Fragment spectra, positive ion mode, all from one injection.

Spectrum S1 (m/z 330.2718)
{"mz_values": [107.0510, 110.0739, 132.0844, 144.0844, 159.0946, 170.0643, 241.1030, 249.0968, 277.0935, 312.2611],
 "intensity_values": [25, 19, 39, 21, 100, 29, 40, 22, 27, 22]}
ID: Neutral losses: H2O to 312.2611. RT = 241 s

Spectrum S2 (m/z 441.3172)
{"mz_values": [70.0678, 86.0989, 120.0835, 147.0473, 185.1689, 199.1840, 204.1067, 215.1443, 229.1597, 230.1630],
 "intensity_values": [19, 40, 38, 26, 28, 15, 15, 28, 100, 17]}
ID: Unassigned. RT = 215 s

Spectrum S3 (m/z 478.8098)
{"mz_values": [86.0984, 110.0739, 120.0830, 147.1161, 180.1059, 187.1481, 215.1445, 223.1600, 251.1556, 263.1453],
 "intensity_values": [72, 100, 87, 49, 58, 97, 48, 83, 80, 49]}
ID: By mass alone: 86.0984 C5H12N+. Commonly read as 86.0984 (leucine or isoleucine immonium), though other structures fit. RT = 223 s

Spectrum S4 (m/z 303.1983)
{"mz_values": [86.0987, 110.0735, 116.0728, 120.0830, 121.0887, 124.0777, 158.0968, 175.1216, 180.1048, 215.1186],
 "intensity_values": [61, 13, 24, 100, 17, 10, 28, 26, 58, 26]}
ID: By mass alone: 86.0987 C5H12N+. Commonly read as 86.0987 (leucine or isoleucine immonium), though other structures fit. RT = 205 s

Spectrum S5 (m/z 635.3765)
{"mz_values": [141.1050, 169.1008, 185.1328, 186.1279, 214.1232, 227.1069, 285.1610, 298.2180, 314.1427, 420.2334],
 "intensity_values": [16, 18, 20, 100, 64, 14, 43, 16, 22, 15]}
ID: Best ion formula, uncertain: C31H51N6O8+. This ion alone may not settle the call. RT = 244 s.
Fragment ions: m/z 169.1008 C13H13+; m/z 185.1328 C14H17+; m/z 186.1279 C13H16N+; m/z 214.1232 C14H16NO+; m/z 285.1610 C17H21N2O2+; m/z 298.2180 C20H28NO+; m/z 420.2334 C18H34N3O8+

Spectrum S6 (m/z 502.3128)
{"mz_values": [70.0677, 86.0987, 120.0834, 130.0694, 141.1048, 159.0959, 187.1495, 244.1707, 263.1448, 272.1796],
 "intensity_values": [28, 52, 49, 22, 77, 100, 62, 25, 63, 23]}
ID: By mass alone: 141.1048 C7H13N2O+, 86.0987 C5H12N+. RT = 244 s

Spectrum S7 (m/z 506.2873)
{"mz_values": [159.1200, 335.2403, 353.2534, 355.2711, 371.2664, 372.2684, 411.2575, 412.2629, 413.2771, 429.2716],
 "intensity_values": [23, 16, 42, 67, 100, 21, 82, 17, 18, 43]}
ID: Unknown. RT = 279 s

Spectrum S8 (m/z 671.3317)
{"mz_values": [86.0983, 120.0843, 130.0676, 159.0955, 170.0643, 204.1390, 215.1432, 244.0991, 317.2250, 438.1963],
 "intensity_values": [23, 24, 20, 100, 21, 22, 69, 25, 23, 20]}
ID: By mass alone: 86.0983 C5H12N+. Commonly read as 86.0983 (leucine or isoleucine immonium), though other structures fit. RT = 239 s

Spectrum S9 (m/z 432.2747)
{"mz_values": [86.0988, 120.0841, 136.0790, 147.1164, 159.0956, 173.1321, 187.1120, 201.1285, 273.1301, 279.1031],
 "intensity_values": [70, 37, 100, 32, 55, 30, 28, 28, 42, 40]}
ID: Unknown. RT = 218 s

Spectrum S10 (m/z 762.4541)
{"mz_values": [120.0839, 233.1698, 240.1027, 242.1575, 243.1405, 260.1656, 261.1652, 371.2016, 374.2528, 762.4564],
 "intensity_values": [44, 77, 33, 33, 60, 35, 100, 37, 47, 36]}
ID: No confident match or formula. RT = 247 s

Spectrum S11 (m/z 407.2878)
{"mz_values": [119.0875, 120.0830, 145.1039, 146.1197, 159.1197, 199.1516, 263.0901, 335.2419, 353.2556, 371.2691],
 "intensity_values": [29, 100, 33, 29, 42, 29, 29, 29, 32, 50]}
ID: Neutral losses: 2 H2O to 371.2691, 3 H2O to 353.2556. RT = 269 s

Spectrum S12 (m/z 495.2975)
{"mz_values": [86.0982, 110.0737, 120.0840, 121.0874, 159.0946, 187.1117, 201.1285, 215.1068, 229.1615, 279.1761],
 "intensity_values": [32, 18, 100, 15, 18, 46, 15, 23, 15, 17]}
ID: By mass alone: 86.0982 C5H12N+. Commonly read as 86.0982 (leucine or isoleucine immonium), though other structures fit. RT = 226 s

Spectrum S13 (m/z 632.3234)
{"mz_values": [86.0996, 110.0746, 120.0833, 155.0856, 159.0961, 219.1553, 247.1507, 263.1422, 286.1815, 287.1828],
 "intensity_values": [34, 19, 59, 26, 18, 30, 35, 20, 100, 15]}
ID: Unknown. RT = 248 s

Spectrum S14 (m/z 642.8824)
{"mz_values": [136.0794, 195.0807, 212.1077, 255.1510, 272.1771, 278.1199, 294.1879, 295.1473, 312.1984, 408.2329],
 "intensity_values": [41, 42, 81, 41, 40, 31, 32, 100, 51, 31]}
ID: No confident match or formula. RT = 232 s

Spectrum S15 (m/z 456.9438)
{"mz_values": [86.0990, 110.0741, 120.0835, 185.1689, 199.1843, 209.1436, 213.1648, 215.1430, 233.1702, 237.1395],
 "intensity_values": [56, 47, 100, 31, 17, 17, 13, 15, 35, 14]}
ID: Unassigned. RT = 235 s

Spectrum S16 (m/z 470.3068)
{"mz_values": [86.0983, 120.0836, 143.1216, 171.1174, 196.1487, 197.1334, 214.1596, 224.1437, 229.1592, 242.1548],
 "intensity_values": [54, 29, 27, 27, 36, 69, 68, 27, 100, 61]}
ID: By mass alone: 86.0983 C5H12N+. Commonly read as 86.0983 (leucine or isoleucine immonium), though other structures fit. RT = 210 s

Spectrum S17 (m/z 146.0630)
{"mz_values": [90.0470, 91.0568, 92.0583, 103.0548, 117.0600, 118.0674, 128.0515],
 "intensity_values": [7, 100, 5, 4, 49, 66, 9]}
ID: Ranked ion formulas (unconfirmed): C6H12NOS+ (score 0.29, explains 61%). Neutral losses: CO to 118.0674. RT = 206 s

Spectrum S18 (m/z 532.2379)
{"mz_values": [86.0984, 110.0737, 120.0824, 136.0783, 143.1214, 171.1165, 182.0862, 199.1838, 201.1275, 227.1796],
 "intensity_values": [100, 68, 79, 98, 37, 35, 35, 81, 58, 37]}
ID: By mass alone: 86.0984 C5H12N+. Commonly read as 86.0984 (leucine or isoleucine immonium), though other structures fit. RT = 205 s

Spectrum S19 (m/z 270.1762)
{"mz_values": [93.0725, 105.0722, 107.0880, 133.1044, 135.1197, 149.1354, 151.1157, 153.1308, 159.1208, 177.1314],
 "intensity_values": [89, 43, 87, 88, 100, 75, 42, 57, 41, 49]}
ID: Unassigned. RT = 226 s

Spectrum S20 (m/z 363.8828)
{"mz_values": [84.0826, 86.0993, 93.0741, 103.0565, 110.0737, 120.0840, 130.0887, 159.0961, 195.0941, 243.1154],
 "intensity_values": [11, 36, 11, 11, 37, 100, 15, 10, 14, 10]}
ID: By mass alone: 130.0887 C6H12NO2+, 84.0826 C5H10N+. RT = 226 s

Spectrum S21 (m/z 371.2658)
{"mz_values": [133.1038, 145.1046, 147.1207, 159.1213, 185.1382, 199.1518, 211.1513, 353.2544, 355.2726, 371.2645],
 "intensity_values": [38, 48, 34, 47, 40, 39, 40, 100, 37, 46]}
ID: Ranked ion formulas (unconfirmed): C21H39O3S+ (score 0.08, explains 91%). Neutral losses: H2O to 353.2544. RT = 265 s

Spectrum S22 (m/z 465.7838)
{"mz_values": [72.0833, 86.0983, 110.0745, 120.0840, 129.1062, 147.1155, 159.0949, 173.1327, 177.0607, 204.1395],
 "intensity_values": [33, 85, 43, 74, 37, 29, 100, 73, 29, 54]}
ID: By mass alone: 86.0983 C5H12N+. Commonly read as 86.0983 (leucine or isoleucine immonium), though other structures fit. RT = 218 s

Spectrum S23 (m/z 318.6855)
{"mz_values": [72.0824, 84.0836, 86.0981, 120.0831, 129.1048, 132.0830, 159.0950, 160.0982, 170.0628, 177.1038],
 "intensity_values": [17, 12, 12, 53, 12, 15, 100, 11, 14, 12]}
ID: By mass alone: 86.0981 C5H12N+, 72.0824 C4H10N+. RT = 206 s

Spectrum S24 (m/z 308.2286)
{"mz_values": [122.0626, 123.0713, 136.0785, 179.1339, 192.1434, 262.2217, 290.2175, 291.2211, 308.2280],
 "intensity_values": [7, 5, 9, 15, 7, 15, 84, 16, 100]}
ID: Neutral losses: H2O to 290.2175, CH2O2 to 262.2217. RT = 263 s

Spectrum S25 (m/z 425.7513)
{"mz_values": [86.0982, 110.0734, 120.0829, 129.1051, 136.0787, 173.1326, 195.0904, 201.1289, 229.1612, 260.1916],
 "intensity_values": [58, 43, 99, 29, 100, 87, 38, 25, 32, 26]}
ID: By mass alone: 86.0982 C5H12N+. Commonly read as 86.0982 (leucine or isoleucine immonium), though other structures fit. RT = 207 s

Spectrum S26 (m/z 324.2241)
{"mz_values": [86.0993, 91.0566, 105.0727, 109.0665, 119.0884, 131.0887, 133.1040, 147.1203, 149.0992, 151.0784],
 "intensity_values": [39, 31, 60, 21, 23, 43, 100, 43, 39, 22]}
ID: Not annotated. RT = 229 s

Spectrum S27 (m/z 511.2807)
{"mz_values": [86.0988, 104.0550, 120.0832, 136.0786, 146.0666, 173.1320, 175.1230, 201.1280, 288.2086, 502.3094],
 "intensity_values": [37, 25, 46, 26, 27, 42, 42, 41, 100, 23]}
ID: No annotation. RT = 207 s

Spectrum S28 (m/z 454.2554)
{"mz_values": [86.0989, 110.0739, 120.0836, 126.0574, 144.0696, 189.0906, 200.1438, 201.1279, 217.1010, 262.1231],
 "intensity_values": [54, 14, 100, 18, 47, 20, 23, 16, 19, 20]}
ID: By mass alone: 126.0574 C6H8NO2+. RT = 214 s

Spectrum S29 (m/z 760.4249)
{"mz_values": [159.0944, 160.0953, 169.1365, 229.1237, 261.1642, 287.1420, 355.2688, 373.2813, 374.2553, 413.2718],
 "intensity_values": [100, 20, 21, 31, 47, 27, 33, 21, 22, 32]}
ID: No confident match or formula. RT = 281 s

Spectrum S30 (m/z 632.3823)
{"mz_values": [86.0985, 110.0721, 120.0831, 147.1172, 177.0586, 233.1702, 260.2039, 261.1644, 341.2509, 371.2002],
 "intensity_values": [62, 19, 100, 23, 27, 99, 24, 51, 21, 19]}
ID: By mass alone: 86.0985 C5H12N+. Commonly read as 86.0985 (leucine or isoleucine immonium), though other structures fit. RT = 274 s

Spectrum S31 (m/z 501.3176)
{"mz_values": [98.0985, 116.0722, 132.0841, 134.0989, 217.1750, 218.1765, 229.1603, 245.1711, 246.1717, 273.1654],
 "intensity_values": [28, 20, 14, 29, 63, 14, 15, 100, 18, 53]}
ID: Ranked ion formulas (unconfirmed): C29H45N2O3S+ (score 0.08, explains 98%). By mass alone: 116.0722 C5H10NO2+, 98.0985 C6H12N+. RT = 270 s

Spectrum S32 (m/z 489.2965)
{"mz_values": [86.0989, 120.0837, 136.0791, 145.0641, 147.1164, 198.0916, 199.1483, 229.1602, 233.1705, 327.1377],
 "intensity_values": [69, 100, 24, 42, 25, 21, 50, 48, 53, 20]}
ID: Not annotated. RT = 212 s

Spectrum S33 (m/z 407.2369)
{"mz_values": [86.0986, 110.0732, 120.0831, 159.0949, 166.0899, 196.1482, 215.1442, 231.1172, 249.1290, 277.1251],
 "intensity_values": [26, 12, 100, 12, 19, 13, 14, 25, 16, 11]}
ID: By mass alone: 86.0986 C5H12N+. Commonly read as 86.0986 (leucine or isoleucine immonium), though other structures fit. RT = 207 s

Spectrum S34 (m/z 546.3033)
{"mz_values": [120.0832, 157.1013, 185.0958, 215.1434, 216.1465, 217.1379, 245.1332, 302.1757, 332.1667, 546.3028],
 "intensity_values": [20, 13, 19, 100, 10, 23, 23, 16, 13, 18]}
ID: Unknown. RT = 204 s

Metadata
Organism: Mus musculus
MS platform: maXis
Preparation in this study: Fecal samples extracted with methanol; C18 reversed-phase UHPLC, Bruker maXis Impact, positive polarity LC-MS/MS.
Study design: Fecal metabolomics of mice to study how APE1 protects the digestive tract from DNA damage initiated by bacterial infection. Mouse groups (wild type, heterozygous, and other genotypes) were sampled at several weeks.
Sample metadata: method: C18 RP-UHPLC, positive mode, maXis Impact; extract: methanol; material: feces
Title: SEED Mouse Fecal
